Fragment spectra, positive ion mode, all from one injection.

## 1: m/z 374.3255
60.081[100] C3H10N+
90.977[4]
188.550[4]
99.877[3]
55.511[3]
67.563[3]
53.777[2]
-> Tentative composition C21H44NO4+. Estimated probability 0.73. Eluted at 8.7 min. Collision energy 30.

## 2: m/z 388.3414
74.096[100] C4H12N+
57.070[4]
214.523[4]
61.504[3]
70.642[3]
219.801[3]
84.604[3]
77.420[3]
53.197[2]
-> Tentative composition C22H46NO4+. Estimated probability 0.87. Eluted at 8.7 min. Collision energy 30.
Chance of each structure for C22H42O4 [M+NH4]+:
0.06 octadecyl 2-acetyloxyacetate, CCCCCCCCCCCCCCCCCCOC(=O)COC(C)=O
0.94 none of these

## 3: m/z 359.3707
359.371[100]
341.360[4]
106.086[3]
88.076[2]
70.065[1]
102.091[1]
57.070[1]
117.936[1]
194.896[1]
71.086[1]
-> Composition C22H48NO2+; not identified further. The selected precursor is its M+1 isotope peak. Estimated probability 0.98. Eluted at 8.8 min. Collision energy 30.

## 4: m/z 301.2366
203.128[100] C10H19O4+ loss of C7H14
139.111[67] C9H15O+
121.101[37] C9H13+
259.189[25] C14H27O4+ loss of C3H6
185.117[14] C10H17O3+
149.096[11] C10H13O+
81.070[9] C6H9+
157.122[9] C9H17O2+
69.070[7] C5H9+
167.106[6]
-> C17H33O4+; most likely C17H32O4 as [M+H]+. No structure assigned. Likely class: Fatty Acyls. Estimated probability 0.82. Eluted at 8.8 min. Collision energy 30.
Chance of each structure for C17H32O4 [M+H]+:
0.23 10-O-butyl 1-O-propyl decanedioate, CCCCOC(=O)CCCCCCCCC(=O)OCCC
0.03 10-O-(2-methylpropyl) 1-O-propyl decanedioate, CCCOC(=O)CCCCCCCCC(=O)OCC(C)C
0.74 none of these

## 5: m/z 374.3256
60.081[100] C3H10N+
92.008[5]
158.117[3]
136.024[2]
-> Tentative composition C21H44NO4+. Estimated probability 0.64. Eluted at 8.8 min. Collision energy 30.

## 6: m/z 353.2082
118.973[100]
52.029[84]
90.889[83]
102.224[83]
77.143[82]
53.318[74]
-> Composition C18H34KO4+; not identified further. Another ion of the same compound would help confirm this. Some main peaks are unassigned, so the spectrum may be mixed. Eluted at 8.9 min. Collision energy 30.

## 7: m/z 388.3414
74.096[100] C4H12N+
57.070[5] C4H9+
301.597[4]
208.583[3]
95.450[3]
133.140[3]
90.682[3]
68.187[3]
50.735[2]
-> Composition C22H46NO4+; not identified further. Estimated probability 0.94. Eluted at 8.9 min. Collision energy 30.

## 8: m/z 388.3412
74.096[100] C4H12N+
57.070[5] C4H9+
92.009[5]
305.860[4]
364.662[4]
344.218[4]
302.009[3]
368.043[3]
308.328[3]
134.995[3]
-> Tentative composition C22H46NO4+. This scan alone may not settle the call. Estimated probability 0.82. Eluted at 9.0 min. Collision energy 30.

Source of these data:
Organism or sample type: Mus musculus
Mass spectrometer: Thermo Q Exactive Orbitrap
Treatment: iso-FA 16:0[D7] tracer
Material: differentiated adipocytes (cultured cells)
Strain: 3T3-L1
Time: 96 h
Cobalamin: 500 nM
Dose: 100 uM
Genotype: Bckdha knockout
Title: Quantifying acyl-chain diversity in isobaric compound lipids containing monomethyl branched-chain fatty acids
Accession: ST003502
